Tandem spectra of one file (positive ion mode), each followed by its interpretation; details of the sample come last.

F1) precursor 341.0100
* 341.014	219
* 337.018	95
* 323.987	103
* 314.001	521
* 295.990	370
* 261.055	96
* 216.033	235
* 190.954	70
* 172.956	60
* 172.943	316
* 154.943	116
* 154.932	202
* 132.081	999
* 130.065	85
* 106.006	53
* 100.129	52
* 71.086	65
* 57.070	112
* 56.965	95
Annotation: Low-mass fragments fit 132.081 C9H10N+, 130.065 C9H8N+, 71.086 C5H11+, 57.070 C4H9+. Retention time: 0.9 min.

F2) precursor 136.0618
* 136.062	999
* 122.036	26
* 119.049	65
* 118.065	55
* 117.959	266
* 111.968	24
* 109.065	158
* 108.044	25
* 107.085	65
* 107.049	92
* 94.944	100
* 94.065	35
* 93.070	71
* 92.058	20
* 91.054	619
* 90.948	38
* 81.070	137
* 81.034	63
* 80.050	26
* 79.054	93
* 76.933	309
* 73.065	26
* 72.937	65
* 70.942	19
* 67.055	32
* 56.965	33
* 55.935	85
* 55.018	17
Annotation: Tentative composition C5H6N5+. The call may need more than this one scan. Retention time: 0.9 min.

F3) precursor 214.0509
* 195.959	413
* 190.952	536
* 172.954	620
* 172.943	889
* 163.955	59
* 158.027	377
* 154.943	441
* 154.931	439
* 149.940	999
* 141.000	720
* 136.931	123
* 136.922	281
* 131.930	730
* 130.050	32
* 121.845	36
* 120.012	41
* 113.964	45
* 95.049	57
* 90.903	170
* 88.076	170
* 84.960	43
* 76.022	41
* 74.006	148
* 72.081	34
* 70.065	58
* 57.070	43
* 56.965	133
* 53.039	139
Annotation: Reads as metal adduct ion. Estimated probability 0.78. Retention time: 0.9 min.

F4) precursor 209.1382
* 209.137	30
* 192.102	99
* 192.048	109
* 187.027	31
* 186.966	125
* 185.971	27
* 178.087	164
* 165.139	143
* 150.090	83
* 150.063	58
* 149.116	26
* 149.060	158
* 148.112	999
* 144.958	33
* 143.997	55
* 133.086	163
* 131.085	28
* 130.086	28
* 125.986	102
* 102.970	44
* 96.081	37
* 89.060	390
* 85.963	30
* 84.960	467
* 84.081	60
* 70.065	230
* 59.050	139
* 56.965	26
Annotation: Low-mass fragments fit 165.139 C10H17N2+, 133.086 C6H13O3+, 89.060 C4H9O2+, 84.081 C5H10N+, 70.065 C4H8N+, 59.050 C3H7O+. Often a marker: 133.086 (polyethylene glycol unit), 89.060 (polyethylene glycol unit), 70.065 (proline immonium); isomers are possible. Retention time: 1.0 min.

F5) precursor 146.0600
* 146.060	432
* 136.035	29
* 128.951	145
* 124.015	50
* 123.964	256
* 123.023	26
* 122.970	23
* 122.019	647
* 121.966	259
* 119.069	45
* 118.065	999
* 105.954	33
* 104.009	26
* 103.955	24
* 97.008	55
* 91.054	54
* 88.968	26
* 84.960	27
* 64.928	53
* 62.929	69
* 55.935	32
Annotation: The ion is C9H8NO+. Retention time: 1.0 min.

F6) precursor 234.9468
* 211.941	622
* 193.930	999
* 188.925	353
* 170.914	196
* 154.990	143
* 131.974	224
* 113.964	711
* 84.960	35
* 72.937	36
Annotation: Reads as inorganic or metal-containing ion. Estimated probability 0.80. Retention time: 1.0 min.

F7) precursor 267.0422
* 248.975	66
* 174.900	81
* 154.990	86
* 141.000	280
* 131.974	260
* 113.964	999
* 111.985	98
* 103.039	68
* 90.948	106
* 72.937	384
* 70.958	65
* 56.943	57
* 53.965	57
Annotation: Reads as inorganic or metal-containing ion. Estimated probability 0.80. Retention time: 1.0 min.

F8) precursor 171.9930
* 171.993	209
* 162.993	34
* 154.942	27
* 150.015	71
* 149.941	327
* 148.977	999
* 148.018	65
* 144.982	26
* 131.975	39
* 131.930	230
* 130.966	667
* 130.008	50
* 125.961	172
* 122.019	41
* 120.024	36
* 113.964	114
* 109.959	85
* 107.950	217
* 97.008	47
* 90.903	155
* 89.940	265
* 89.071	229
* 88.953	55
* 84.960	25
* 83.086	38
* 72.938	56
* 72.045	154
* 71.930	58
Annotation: Reads as inorganic or metal-containing ion. Estimated probability 0.80. Retention time: 1.0 min.

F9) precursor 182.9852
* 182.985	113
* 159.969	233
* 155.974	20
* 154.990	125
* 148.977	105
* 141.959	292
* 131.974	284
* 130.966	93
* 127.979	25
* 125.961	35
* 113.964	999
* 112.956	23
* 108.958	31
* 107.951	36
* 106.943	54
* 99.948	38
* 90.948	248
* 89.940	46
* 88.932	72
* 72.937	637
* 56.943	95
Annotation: Reads as inorganic or metal-containing ion. Estimated probability 0.80. Retention time: 1.1 min.

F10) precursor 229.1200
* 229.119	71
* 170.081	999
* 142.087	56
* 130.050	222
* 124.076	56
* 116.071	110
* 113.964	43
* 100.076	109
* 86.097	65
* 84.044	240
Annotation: Low-mass fragments fit 170.081 C8H12NO3+, 142.087 C7H12NO2+, 130.050 C5H8NO3+, 124.076 C7H10NO+, 116.071 C5H10NO2+, 100.076 C5H10NO+, 86.097 C5H12N+, 84.044 C4H6NO+. Often a marker: 84.044 (glutamate or glutamine fragment); isomers are possible. Retention time: 1.1 min.

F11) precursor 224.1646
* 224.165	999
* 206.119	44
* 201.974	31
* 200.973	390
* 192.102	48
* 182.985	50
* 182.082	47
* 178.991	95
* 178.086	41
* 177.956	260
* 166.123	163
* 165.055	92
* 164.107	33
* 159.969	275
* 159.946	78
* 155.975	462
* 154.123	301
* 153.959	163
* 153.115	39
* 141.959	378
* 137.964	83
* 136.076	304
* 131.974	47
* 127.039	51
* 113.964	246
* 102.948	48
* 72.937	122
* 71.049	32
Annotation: Tentative composition C13H22NO2+. Some main peaks are unassigned, so the spectrum may be mixed. Retention time: 1.1 min.

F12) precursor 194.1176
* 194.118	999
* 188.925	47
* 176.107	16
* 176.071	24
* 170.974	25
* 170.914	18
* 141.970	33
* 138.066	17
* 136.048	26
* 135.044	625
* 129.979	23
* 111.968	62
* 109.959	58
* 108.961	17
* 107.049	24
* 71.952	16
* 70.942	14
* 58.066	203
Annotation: Likely formula C11H15NO2 ([M+H]+, ion C11H16NO2+). This scan alone may not settle the call. Estimated probability 0.84. Retention time: 1.1 min.
Peak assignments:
  58.066 = C3H8N+ (loss of C8H8O2)
  135.044 = C8H7O2+ (loss of C3H9N)
  194.118 = precursor

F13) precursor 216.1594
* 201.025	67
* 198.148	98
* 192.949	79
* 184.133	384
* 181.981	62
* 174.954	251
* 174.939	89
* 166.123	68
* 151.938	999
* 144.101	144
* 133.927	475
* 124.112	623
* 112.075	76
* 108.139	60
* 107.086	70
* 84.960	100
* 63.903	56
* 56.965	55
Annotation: Tentative composition C11H22NO3+. The call may need more than this one scan. Some main peaks are unassigned, so the spectrum may be mixed. Retention time: 1.1 min.

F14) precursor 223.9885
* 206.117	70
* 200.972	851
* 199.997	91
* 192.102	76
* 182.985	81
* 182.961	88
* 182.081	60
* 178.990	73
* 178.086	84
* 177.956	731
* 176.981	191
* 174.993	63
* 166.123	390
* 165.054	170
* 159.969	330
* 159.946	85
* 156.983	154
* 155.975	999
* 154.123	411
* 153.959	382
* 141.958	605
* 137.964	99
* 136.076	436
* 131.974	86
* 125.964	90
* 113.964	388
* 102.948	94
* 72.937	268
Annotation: Reads as inorganic or metal-containing ion. Estimated probability 0.80. Retention time: 1.1 min.

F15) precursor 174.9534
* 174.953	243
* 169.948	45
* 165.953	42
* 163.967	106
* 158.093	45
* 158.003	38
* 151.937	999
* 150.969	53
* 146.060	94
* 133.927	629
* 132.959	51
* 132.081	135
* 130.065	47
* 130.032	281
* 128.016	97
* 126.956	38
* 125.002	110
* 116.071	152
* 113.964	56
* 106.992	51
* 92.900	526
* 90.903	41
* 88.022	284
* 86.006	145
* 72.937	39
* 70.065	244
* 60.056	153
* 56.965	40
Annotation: Reads as inorganic or metal-containing ion. Estimated probability 0.80. Retention time: 1.1 min.

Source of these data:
Organism: Mus musculus
Mass spectrometer: Q Exactive
Health: healthy
Treatment: control (no sleep deprivation)
Method: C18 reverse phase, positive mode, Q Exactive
Strain: C57BL/6N
Material: serum
Extract: methanol-water (4:1)
Dataset: ONR Primary - plasma
Keywords: sleep, GNPS, plasma, metabolomics
